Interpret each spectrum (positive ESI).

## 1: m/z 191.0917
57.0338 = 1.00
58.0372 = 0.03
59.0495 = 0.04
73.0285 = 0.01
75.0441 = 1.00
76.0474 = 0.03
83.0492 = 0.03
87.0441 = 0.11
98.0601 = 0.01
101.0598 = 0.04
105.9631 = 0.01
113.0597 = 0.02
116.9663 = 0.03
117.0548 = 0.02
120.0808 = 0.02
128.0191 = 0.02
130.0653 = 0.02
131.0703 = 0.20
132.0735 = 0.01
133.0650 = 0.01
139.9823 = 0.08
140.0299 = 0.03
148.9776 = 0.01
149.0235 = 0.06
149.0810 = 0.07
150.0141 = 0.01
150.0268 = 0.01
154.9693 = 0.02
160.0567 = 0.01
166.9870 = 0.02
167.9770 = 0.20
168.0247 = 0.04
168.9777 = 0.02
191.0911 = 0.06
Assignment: C8H15O5+; most likely C8H14O5 as [M+H]+. No structure assigned. It comes off at 3.4 min.
Fragment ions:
  57.0338: C3H5O+
  59.0495: C3H7O+
  75.0441: C3H7O2+
  87.0441: C4H7O2+
  131.0703: C6H11O3+ loss of C2H4O2
  149.0810: C6H13O4+ loss of C2H2O
  191.0911: precursor

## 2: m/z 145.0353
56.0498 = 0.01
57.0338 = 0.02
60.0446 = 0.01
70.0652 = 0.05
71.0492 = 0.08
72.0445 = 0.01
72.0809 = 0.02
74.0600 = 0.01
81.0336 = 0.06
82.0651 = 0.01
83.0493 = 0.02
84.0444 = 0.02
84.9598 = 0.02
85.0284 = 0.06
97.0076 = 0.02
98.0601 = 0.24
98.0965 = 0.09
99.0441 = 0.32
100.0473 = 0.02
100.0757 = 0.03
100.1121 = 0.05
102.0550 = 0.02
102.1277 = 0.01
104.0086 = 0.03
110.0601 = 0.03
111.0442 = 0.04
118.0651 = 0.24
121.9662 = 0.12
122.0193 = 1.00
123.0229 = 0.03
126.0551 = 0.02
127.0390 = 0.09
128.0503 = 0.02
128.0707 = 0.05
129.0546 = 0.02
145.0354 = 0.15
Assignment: Low-mass fragments fit 99.0441 C5H7O2+, 85.0284 C4H5O2+, 81.0336 C5H5O+, 71.0492 C4H7O+. It comes off at 3.6 min.

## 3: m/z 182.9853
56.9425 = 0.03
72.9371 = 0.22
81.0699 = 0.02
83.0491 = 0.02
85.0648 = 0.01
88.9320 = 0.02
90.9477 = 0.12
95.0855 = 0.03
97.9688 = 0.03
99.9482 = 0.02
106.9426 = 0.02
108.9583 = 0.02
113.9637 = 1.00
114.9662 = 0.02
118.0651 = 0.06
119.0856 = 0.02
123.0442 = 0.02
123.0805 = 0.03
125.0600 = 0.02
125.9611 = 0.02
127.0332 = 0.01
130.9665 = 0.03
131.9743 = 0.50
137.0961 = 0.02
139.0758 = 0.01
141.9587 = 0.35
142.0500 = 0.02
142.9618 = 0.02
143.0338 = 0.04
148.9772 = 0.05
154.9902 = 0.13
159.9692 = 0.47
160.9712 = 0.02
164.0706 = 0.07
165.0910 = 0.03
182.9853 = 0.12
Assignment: Reads as inorganic or metal-containing ion. It comes off at 3.4 min.

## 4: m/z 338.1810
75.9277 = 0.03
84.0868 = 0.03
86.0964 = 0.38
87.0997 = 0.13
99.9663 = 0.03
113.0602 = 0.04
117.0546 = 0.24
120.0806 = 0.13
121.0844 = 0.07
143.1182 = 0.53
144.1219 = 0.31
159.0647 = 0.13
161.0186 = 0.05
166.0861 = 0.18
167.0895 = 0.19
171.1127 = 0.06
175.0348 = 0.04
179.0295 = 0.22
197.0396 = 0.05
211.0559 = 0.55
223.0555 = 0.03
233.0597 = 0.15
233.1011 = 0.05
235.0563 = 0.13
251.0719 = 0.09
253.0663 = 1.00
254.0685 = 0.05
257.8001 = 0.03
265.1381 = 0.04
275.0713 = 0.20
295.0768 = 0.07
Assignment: Ion formula probably C14H28NO8+. A better scan would help confirm this. Some main peaks are unassigned, so the spectrum may be mixed. It comes off at 3.5 min.

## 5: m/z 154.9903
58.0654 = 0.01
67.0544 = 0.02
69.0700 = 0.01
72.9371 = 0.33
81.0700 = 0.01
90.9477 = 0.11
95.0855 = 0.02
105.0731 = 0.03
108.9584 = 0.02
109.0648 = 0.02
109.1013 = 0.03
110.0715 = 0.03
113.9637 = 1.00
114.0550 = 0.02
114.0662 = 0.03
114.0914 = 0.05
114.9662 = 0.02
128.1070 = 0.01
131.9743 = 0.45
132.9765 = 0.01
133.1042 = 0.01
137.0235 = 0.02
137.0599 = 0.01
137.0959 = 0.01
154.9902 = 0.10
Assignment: Reads as inorganic or metal-containing ion. It comes off at 3.4 min.

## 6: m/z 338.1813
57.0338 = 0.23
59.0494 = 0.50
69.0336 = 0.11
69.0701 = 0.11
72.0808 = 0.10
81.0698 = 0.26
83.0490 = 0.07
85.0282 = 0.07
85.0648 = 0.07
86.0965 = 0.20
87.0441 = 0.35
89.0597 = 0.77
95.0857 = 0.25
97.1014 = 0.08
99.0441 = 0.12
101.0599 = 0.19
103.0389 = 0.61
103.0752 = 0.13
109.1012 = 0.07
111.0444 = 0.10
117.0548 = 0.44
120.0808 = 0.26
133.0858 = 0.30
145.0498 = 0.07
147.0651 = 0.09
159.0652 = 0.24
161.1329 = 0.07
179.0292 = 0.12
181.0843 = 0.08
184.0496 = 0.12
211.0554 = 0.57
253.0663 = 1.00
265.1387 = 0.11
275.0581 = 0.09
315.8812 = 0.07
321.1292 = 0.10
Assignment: Ion formula probably C14H28NO8+. A better scan would help confirm this. It comes off at 3.6 min.
Fragment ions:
  57.0338: C3H5O+
  59.0494: C3H7O+
  69.0336: C4H5O+
  69.0701: C5H9+
  72.0808: C4H10N+
  81.0698: C6H9+
  83.0490: C5H7O+
  85.0282: C4H5O2+
  85.0648: C5H9O+
  86.0965: C5H12N+
  87.0441: C4H7O2+
  89.0597: C4H9O2+
  95.0857: C7H11+
  97.1014: C7H13+
  99.0441: C5H7O2+
  101.0599: C5H9O2+
  103.0389: C4H7O3+
  103.0752: C5H11O2+
  109.1012: C8H13+
  111.0444: C6H7O2+
  117.0548: C5H9O3+
  120.0808: C8H10N+
  133.0858: C6H13O3+
  145.0498: C6H9O4+
  147.0651: C6H11O4+
  159.0652: C7H11O4+
  161.1329: C12H17+

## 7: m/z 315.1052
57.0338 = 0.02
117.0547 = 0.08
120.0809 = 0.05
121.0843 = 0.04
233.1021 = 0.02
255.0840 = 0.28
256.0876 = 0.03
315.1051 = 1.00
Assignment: Ranked ion formulas (unconfirmed): C12H20NaO8+ 0.50. Precursor loses C2H4O2 to 255.0840. Low-mass fragments fit 120.0809 C8H10N+, 117.0547 C5H9O3+, 57.0338 C3H5O+. Commonly read as 120.0809 (phenylalanine immonium), though other structures fit. It comes off at 3.4 min.

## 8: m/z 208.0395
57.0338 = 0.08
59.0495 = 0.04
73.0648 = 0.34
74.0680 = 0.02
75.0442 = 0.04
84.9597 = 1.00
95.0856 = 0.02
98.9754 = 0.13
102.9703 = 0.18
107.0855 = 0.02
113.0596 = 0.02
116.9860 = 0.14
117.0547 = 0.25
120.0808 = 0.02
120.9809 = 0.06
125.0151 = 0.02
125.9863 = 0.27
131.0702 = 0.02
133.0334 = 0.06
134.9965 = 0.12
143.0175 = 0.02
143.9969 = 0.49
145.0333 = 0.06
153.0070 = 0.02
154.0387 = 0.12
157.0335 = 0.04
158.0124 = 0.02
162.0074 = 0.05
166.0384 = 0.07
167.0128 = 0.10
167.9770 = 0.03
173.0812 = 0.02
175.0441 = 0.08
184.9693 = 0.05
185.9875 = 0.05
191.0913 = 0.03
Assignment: Reads as inorganic or metal-containing ion. A better scan would help confirm this. It comes off at 3.5 min.

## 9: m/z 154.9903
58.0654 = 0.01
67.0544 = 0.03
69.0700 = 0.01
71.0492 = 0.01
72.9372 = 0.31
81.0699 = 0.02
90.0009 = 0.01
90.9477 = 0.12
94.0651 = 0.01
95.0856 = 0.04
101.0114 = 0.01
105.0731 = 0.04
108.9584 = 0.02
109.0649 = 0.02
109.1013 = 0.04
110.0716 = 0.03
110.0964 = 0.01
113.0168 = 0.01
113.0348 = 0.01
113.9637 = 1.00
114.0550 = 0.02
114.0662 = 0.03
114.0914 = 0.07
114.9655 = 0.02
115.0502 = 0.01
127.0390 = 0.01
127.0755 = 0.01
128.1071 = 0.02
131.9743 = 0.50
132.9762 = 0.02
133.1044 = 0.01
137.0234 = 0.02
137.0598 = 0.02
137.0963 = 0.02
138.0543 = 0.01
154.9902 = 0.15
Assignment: Reads as inorganic or metal-containing ion. It comes off at 3.6 min.

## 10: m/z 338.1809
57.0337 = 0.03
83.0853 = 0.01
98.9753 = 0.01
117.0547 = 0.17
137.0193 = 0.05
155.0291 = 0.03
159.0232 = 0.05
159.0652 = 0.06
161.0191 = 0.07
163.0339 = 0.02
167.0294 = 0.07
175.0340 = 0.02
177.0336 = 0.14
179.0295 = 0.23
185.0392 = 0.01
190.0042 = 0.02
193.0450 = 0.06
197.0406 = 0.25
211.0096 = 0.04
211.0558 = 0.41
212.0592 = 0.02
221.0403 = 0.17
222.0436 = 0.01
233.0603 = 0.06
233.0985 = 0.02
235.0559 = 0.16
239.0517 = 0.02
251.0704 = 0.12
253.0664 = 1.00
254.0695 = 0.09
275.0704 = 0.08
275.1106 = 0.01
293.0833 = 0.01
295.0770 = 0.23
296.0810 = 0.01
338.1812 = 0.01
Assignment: Low-mass fragments fit 159.0652 C7H11O4+, 117.0547 C5H9O3+. It comes off at 3.4 min.

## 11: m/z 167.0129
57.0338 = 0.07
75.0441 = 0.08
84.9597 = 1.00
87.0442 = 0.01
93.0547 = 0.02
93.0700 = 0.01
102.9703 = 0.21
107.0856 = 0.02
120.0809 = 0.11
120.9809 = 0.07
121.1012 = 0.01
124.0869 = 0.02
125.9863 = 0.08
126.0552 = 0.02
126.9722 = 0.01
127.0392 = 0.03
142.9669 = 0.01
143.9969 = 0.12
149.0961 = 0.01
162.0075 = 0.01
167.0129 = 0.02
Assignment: Reads as inorganic or metal-containing ion. It comes off at 3.6 min.

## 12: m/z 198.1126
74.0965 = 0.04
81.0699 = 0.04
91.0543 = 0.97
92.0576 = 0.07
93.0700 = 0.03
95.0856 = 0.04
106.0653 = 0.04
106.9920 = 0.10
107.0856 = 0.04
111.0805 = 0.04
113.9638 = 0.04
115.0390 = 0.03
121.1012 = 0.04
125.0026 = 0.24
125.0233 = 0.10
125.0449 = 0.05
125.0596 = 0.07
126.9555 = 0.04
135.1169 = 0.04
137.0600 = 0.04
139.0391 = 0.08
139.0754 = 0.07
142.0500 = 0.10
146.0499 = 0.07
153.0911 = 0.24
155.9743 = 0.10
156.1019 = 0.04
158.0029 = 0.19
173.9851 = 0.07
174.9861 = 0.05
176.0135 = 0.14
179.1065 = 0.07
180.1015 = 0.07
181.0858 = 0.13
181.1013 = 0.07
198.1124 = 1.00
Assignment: Ion formula probably C10H16NO3+. It comes off at 3.4 min.
Fragment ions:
  74.0965: C4H12N+
  91.0543: C7H7+
  106.0653: C7H8N+ loss of C3H8O3
  121.1012: C9H13+ loss of CH3NO3
  125.0233: C6H5O3+ loss of C4H11N
  125.0596: C7H9O2+ loss of C3H7NO
  139.0391: C7H7O3+ loss of C3H9N
  139.0754: C8H11O2+ loss of C2H5NO
  142.0500: C6H8NO3+ loss of C4H8
  153.0911: C9H13O2+ loss of CH3NO
  156.1019: C8H14NO2+ loss of C2H2O
  180.1015: C10H14NO2+ loss of H2O
  181.0858: C10H13O3+ loss of NH3
  198.1124: precursor

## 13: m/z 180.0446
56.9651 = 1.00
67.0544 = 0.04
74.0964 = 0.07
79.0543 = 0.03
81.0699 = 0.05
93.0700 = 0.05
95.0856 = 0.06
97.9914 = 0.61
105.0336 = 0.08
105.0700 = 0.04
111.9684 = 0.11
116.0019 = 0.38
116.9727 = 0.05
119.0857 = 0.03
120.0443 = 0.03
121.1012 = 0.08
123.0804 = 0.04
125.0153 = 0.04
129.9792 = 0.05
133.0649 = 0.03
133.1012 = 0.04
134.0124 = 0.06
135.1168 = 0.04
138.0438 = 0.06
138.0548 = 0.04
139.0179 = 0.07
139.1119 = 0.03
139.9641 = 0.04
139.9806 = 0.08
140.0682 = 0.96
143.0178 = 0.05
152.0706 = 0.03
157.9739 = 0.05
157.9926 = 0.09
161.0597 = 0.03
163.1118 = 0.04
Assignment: No annotation. It comes off at 3.5 min.

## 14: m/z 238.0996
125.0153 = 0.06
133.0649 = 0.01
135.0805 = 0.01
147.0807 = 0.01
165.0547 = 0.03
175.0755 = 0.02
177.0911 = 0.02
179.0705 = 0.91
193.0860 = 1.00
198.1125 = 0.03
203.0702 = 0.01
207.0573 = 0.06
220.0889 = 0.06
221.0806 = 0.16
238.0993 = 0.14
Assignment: The ion is C13H17ClNO+. A better scan would help confirm this. Some main peaks are unassigned, so the spectrum may be mixed. It comes off at 3.5 min.

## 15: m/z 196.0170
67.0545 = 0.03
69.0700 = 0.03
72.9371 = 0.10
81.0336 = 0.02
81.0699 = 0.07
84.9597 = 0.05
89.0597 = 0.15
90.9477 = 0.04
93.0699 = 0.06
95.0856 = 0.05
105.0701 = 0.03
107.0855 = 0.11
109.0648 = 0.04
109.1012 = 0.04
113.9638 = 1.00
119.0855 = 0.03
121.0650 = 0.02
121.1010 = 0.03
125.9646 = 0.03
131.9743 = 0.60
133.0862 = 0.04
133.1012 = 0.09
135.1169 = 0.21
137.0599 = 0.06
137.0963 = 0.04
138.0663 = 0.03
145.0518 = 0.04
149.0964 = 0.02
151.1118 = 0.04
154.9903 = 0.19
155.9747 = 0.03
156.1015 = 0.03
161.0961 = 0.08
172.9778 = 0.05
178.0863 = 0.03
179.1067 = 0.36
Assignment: Likely iron adduct ion: FeC6H10N3O+. It comes off at 3.6 min.

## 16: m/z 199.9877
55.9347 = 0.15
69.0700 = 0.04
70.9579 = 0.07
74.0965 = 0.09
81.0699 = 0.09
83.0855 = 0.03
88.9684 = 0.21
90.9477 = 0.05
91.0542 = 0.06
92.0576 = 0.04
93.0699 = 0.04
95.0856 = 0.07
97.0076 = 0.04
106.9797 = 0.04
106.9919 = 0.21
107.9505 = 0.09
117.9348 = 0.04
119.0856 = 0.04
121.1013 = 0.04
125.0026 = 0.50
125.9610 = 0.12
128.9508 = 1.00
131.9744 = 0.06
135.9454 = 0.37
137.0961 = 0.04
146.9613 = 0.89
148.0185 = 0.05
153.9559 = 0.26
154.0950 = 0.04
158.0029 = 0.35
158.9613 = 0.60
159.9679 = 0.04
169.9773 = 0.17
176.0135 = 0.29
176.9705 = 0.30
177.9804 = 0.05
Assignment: Likely iron adduct ion: FeC5H8N2O3+. It comes off at 3.4 min.

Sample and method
Sample origin: Baboon
MS platform: Q Exactive
Study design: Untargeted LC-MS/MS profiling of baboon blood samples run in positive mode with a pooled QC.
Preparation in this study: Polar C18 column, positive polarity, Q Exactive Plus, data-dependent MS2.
Sample metadata: material: blood; method: Polar C18, positive polarity, Q Exactive Plus, ddMS2
Data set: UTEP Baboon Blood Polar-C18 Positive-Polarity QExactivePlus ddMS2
